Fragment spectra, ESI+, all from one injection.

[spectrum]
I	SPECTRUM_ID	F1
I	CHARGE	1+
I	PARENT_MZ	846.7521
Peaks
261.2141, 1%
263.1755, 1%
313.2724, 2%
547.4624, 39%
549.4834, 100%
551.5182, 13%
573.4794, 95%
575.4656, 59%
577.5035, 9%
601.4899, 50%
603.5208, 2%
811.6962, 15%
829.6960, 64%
Ion formula C53H100NO6+; adduct and structure open. RT = 27.2 min

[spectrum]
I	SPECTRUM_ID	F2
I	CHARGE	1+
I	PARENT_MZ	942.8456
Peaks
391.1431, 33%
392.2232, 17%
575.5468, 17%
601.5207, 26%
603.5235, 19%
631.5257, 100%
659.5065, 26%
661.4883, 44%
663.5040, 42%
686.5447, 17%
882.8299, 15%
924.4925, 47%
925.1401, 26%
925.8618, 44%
Tentative composition C60H112NO6+. RT = 27.3 min

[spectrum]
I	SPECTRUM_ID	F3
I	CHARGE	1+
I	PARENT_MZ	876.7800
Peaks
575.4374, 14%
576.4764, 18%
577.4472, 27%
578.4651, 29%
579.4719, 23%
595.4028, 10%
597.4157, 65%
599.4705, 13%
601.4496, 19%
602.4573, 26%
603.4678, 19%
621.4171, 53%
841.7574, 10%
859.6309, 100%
Tentative composition C55H104NO6+. What was isolated is the M+2 isotope of that ion. RT = 27.3 min

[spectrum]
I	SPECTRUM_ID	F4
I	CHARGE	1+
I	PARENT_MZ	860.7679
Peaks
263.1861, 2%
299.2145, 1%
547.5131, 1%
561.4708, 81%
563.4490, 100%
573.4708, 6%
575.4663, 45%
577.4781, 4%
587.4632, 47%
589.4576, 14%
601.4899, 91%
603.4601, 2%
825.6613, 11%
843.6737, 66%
Tentative composition C54H102NO6+. Much of the strong signal is not assigned to this ion. RT = 27.3 min

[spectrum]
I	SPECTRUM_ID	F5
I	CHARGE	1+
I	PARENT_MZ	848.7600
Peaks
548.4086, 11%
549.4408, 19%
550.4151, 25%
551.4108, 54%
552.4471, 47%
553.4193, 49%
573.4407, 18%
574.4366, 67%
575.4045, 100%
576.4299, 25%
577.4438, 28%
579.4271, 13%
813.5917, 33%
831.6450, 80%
Tentative composition C53H100NO6+. What was isolated is the M+2 isotope of that ion. RT = 27.4 min

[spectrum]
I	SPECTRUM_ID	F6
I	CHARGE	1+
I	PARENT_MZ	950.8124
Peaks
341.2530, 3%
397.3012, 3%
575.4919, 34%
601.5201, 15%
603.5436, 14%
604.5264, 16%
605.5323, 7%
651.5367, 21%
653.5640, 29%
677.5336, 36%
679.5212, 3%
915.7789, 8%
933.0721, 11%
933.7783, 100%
Tentative composition C61H108NO6+. RT = 27.4 min

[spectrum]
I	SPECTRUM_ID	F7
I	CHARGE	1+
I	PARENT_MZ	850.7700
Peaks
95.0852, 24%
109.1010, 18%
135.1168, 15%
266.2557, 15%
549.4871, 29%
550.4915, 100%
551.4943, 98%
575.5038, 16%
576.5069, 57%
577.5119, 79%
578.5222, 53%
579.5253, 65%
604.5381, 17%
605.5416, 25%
Tentative composition C53H102NO6+. What was isolated is the M+2 isotope of that ion. RT = 27.6 min

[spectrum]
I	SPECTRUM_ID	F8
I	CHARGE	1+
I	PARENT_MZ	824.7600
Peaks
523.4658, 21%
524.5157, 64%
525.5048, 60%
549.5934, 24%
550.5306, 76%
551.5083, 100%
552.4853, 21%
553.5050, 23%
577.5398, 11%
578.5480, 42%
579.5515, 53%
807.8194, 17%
Tentative composition C51H100NO6+. What was isolated is the M+2 isotope of that ion. RT = 27.6 min

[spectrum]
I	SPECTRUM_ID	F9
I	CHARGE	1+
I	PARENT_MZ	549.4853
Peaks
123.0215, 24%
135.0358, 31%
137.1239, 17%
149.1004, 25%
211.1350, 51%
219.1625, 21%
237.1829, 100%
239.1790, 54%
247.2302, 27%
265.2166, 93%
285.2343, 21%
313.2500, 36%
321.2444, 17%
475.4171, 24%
Ion formula C35H65O4+; adduct and structure open. A better scan would help confirm this. RT = 27.6 min

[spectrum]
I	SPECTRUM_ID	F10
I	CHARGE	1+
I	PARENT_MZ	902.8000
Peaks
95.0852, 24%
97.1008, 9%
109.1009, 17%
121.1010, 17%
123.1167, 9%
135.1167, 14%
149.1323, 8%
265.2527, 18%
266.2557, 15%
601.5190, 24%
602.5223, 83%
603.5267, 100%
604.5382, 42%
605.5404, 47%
Fragments with one fitting formula: 149.1323 C11H17+, 135.1167 C10H15+, 123.1167 C9H15+, 121.1010 C9H13+, 109.1009 C8H13+, 97.1008 C7H13+, 95.0852 C7H11+. No formula scored well. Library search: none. RT = 27.6 min

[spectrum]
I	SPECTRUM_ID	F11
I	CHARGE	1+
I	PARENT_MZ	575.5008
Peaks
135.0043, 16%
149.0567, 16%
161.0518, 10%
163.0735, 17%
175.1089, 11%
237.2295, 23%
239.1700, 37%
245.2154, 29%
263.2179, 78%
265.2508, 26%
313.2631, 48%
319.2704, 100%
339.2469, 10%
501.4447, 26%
Tentative composition C37H67O4+. A better scan would help confirm this. Much of the strong signal is not assigned to this ion. RT = 27.6 min

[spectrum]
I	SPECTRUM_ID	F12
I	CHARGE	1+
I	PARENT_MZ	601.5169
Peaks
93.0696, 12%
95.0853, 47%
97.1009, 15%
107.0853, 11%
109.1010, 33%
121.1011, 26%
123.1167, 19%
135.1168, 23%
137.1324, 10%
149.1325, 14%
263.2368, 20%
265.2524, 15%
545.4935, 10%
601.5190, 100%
Tentative composition C39H69O4+. Estimated probability 0.85. RT = 27.6 min.
Fragment ions: m/z 601.5190 C39H69O4+ precursor | m/z 545.4935 C36H65O3+ | m/z 265.2524 C18H33O+ | m/z 263.2368 C18H31O+ | m/z 149.1325 C11H17+ | m/z 137.1324 C10H17+ | m/z 135.1168 C10H15+ | m/z 123.1167 C9H15+ | m/z 121.1011 C9H13+ | m/z 109.1010 C8H13+ | m/z 107.0853 C8H11+ | m/z 97.1009 C7H13+ | m/z 95.0853 C7H11+ | m/z 93.0696 C7H9+

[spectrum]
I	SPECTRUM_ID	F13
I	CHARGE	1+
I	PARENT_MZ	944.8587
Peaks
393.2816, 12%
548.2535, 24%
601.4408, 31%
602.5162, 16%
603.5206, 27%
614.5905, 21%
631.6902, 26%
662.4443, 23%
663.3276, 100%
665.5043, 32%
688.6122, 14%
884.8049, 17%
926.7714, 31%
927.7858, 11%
Tentative composition C60H114NO6+. Much of the strong signal is not assigned to this ion. RT = 27.7 min

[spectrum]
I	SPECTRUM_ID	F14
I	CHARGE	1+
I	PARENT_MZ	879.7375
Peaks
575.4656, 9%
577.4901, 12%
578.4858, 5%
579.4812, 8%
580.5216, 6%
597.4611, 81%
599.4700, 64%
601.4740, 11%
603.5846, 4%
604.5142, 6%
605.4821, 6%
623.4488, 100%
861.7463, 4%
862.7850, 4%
Tentative composition C55H100NaO6+. A better scan would help confirm this. Much of the strong signal is not assigned to this ion. RT = 27.7 min

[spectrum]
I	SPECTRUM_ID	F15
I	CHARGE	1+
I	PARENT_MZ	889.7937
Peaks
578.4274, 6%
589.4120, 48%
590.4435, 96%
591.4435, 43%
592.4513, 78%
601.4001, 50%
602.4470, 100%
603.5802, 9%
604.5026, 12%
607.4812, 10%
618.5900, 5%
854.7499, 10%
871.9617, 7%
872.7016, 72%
Tentative composition C55H105N2O6+. This ion alone may not settle the call. Much of the strong signal is not assigned to this ion. RT = 27.7 min

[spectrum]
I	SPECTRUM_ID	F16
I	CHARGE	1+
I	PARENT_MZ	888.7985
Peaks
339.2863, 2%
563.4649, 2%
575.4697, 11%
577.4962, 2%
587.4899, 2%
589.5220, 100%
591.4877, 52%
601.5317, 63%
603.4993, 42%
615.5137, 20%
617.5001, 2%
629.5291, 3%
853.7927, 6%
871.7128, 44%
Tentative composition C56H106NO6+. RT = 27.8 min

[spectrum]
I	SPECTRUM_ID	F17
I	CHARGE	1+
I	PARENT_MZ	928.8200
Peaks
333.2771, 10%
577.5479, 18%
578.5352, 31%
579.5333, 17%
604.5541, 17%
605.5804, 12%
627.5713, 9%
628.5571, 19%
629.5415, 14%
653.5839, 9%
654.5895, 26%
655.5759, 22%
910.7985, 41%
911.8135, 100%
Tentative composition C59H108NO6+. What was isolated is the M+2 isotope of that ion. RT = 27.9 min

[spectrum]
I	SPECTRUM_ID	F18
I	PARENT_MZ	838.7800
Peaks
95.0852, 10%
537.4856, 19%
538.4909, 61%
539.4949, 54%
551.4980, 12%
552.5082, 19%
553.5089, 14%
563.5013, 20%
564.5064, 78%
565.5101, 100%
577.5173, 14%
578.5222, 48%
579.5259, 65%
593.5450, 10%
Fragments with one fitting formula: 95.0852 C7H11+. No formula scored well. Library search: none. RT = 27.9 min

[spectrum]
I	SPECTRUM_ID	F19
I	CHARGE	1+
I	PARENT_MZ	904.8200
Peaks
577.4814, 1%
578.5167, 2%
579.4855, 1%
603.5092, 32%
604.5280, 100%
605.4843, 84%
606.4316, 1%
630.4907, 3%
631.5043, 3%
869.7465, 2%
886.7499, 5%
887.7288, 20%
Tentative composition C57H108NO6+. What was isolated is the M+2 isotope of that ion. RT = 28.0 min

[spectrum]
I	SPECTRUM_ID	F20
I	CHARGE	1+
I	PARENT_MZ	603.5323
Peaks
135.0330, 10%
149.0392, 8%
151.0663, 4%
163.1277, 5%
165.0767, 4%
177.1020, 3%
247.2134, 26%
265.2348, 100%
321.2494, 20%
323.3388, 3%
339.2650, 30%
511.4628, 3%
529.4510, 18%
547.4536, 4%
Ion formula C39H71O4+; adduct and structure open. A better scan would help confirm this. Much of the strong signal is not assigned to this ion. RT = 28.0 min

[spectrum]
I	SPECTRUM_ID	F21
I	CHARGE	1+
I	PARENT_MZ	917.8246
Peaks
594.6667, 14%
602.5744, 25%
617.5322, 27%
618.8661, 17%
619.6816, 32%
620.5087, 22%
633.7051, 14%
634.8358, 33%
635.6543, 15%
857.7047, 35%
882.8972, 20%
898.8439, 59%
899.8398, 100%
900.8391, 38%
Tentative composition C57H109N2O6+. A better scan would help confirm this. Much of the strong signal is not assigned to this ion. RT = 28.0 min

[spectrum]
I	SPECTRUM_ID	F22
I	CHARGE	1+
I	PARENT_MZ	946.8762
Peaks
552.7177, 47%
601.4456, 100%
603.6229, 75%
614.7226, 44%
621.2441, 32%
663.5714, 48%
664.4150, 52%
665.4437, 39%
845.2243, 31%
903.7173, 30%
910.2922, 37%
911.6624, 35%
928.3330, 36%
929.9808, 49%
Tentative composition C60H116NO6+. Much of the strong signal is not assigned to this ion. RT = 28.0 min

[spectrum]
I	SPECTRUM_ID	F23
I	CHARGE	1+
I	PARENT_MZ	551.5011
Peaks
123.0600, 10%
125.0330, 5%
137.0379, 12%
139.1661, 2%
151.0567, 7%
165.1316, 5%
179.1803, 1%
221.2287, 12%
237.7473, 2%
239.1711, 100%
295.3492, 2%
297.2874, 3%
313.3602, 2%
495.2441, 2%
Ion formula C35H67O4+; adduct and structure open. A better scan would help confirm this. Much of the strong signal is not assigned to this ion. RT = 28.1 min

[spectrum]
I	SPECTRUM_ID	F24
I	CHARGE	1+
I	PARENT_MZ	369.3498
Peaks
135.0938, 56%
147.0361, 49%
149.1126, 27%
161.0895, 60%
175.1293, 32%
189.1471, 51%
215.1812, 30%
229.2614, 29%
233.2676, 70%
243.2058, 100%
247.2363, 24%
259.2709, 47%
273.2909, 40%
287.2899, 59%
Tentative composition C27H45+. A better scan would help confirm this. Much of the strong signal is not assigned to this ion. RT = 28.1 min

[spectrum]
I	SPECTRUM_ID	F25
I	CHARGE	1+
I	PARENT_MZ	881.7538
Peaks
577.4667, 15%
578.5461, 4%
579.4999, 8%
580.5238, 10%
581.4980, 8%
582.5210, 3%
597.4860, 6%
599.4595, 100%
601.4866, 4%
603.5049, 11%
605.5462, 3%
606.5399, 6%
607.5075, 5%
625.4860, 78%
Tentative composition C55H102NaO6+. A better scan would help confirm this. RT = 28.1 min

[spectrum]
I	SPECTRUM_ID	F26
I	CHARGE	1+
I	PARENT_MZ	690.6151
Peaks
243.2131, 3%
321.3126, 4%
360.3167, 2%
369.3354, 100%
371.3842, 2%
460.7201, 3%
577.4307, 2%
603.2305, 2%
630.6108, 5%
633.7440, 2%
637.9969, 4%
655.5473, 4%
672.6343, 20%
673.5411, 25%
Tentative composition C47H80NO2+. A better scan would help confirm this. RT = 28.1 min

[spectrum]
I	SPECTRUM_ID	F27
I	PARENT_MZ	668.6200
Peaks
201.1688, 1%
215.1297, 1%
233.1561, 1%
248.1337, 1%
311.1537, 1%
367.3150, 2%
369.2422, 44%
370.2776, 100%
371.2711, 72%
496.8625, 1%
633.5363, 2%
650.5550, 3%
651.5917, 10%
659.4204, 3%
Tentative composition C41H82NO5+. A better scan would help confirm this. Much of the strong signal is not assigned to this ion. RT = 28.3 min

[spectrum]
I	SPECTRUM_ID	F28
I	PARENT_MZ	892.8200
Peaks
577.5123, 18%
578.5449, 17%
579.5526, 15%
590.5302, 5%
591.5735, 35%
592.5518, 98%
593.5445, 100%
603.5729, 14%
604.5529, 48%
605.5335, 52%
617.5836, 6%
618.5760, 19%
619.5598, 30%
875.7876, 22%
Tentative composition C56H108NO6+. What was isolated is the M+2 isotope of that ion. RT = 28.3 min

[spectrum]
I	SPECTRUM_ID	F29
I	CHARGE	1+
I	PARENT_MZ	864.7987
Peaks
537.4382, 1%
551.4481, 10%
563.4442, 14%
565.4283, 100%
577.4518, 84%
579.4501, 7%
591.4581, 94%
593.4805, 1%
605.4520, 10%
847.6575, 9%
Ion formula C54H106NO6+; adduct and structure open. A better scan would help confirm this. Much of the strong signal is not assigned to this ion. RT = 28.3 min

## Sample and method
Source: Homo sapiens
Instrument: LTQ Velos ETD
Material: blood plasma
Clinical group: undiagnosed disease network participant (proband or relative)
Method: LC-MS/MS lipidomics, positive mode
Data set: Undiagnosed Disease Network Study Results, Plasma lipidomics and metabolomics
